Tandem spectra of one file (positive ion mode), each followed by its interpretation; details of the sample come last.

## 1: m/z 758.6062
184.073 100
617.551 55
Ion formula probably C43H85NO7P+. Confidence 0.85.
Fragment ions: 184.073 C5H15NO4P+; 617.551 C40H73O4+

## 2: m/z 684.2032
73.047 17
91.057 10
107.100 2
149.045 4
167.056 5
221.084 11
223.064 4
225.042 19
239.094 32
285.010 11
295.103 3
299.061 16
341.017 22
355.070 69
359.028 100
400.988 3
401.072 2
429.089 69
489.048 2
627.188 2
Likely siloxane background ion. Confidence 0.95.

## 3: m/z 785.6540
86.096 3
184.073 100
Likely the lipid SM 40:2;O2 (C45H89N2O6P, [M+H]+). Confidence 0.89.
Fragment ions: 184.073 C5H15NO4P+

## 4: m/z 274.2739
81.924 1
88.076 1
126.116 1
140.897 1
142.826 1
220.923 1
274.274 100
Ion formula probably C16H36NO2+.

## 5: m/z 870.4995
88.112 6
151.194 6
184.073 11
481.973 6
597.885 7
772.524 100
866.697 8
Mass differences fit H3PO4 to 772.524. By mass alone: 88.112 C5H14N+.

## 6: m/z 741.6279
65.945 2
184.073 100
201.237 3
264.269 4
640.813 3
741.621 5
Likely the lipid SM 38:1;O2 (C43H87N2O6P, [M+H-H2O]+). Confidence 0.81.
Fragment ions: 184.073 C5H15NO4P+; 741.621 C43H86N2O5P+ (precursor)

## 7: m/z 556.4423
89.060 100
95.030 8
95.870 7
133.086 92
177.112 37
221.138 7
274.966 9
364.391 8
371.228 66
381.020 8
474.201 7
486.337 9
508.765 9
[M+NH4]+ of C28H58O9; probably Octaethylene glycol monododecyl ether, CCCCCCCCCCCCOCCOCCOCCOCCOCCOCCOCCOCCO or a near isomer. Confidence 0.74.
Structure candidates for C28H58O9 [M+NH4]+, most likely first: Octaethylene glycol monododecyl ether, CCCCCCCCCCCCOCCOCCOCCOCCOCCOCCOCCOCCO 0.74; something else 0.26
Fragment ions: 89.060 C4H9O2+; 133.086 C6H13O3+; 177.112 C8H17O4+; 221.138 C10H21O5+; 371.228 C16H35O9+

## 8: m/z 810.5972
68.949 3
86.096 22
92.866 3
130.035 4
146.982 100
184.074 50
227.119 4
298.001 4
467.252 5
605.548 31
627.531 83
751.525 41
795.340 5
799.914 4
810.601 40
Likely the lipid PC 36:1 (C44H86NO8P, [M+Na]+). Another ion of the same compound would help confirm this. Confidence 0.88.
Fragment ions: 86.096 C5H12N+; 146.982 C2H5NaO4P+; 467.252 C23H41NaO6P+; 605.548 C37H74NaO4+; 627.531 C39H72NaO4+; 751.525 C41H77NaO8P+; 810.601 C44H86NNaO8P+ (precursor)

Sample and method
Sample origin: Homo sapiens
Mass spectrometer: Thermo Q Exactive Orbitrap
Extract: butanol-methanol 1:1
Strain: 22Rv1
Genotype: THEM6 knockout 2 (CRISPR)
Material: prostate cancer cells
Run details: condition: 22rv1_T6_KO2; chromatography: Reversed phase; Acquity CSH C18 (100 x 2.1mm, 1.7um)
Title: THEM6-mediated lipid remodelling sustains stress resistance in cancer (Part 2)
